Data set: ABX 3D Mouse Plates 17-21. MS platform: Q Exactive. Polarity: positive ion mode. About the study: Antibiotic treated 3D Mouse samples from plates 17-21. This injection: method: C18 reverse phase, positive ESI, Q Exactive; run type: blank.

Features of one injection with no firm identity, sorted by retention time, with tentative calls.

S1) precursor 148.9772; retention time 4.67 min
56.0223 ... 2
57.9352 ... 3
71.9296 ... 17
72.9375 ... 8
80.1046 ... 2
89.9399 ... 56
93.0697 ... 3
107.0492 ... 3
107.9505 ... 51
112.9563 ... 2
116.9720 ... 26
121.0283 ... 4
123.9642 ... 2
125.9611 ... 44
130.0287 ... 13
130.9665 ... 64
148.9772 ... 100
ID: Likely inorganic or metal-containing ion.

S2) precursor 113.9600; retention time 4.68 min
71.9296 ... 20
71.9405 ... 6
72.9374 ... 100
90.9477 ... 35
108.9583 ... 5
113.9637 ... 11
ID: Likely inorganic or metal-containing ion.

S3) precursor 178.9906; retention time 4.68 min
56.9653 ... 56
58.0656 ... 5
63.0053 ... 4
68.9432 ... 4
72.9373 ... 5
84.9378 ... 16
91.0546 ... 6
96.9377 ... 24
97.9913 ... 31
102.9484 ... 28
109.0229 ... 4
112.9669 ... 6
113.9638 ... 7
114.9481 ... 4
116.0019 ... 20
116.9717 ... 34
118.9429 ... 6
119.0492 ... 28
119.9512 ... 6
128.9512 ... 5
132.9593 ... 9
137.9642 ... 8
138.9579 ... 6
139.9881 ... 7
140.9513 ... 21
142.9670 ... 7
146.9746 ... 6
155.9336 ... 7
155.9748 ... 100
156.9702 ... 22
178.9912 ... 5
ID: Likely inorganic or metal-containing ion.

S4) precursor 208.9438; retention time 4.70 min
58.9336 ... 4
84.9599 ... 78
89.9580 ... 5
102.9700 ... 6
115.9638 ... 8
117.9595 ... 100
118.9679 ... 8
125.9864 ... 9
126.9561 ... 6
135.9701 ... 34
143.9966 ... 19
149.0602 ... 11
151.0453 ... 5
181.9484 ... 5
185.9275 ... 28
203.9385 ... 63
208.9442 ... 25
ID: Likely inorganic or metal-containing ion.

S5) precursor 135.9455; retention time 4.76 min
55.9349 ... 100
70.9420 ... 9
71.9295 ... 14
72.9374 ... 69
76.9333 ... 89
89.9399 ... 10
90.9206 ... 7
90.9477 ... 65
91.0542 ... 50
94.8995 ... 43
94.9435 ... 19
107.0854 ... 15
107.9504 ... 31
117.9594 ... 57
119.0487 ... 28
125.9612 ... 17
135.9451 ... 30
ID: Likely inorganic or metal-containing ion.

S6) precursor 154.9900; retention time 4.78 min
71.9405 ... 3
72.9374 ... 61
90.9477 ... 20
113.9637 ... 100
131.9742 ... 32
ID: Likely inorganic or metal-containing ion.

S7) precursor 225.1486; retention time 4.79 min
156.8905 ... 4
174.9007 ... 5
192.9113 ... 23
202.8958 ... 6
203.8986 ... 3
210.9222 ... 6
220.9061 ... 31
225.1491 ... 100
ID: Likely inorganic or metal-containing ion.

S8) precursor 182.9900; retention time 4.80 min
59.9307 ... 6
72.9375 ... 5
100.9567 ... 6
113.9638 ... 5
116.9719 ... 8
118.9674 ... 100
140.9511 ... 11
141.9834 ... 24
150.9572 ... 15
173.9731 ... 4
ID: Likely inorganic or metal-containing ion.

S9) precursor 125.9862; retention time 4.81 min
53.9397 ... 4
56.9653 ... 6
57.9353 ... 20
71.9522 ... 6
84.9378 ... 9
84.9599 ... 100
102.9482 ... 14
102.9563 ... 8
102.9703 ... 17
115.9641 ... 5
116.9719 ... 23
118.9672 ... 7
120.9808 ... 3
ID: Likely inorganic or metal-containing ion.

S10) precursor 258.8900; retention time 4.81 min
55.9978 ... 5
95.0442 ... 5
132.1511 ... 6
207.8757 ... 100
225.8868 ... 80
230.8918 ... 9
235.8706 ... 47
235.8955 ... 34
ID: Likely inorganic or metal-containing ion.

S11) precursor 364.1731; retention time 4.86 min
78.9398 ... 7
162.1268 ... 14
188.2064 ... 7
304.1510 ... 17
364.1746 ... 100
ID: Neutral losses: C2H4O2 to 304.1510. Peaks explained: 304.1510 C15H23NNaO4+, 162.1268 C11H16N+. Ion formula probably C17H27NNaO6+.

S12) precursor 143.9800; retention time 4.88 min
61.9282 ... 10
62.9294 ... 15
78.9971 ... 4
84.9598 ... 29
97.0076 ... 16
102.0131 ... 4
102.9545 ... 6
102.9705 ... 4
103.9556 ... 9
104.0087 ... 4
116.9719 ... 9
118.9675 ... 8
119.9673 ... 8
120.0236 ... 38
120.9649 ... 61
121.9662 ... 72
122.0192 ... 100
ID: Likely inorganic or metal-containing ion.

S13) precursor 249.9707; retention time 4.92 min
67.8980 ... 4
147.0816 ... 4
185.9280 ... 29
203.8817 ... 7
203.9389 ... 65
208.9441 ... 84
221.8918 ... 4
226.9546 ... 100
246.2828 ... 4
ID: Likely inorganic or metal-containing ion.

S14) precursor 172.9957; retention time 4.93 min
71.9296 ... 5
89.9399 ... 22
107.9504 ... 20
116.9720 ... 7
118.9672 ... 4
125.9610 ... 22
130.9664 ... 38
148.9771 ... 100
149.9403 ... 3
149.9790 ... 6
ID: Likely inorganic or metal-containing ion.

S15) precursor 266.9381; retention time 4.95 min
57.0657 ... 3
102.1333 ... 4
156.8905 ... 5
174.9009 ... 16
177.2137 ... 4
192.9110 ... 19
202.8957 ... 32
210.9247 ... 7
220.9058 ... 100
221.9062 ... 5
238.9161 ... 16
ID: Likely inorganic or metal-containing ion.

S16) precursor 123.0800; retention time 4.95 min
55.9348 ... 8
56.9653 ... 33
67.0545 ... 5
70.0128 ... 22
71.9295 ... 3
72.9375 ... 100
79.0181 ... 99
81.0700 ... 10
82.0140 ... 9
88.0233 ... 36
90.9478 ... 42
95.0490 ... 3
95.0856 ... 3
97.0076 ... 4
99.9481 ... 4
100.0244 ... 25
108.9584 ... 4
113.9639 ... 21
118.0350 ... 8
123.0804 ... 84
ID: Neutral losses: C2H2O to 81.0700. Fragment formulas: 81.0700 C6H9+, 79.0181 C5H3O+. C8H11O+; most likely C8H10O as [M+H]+. No structure assigned. Some main peaks are unassigned, so the spectrum may be mixed.
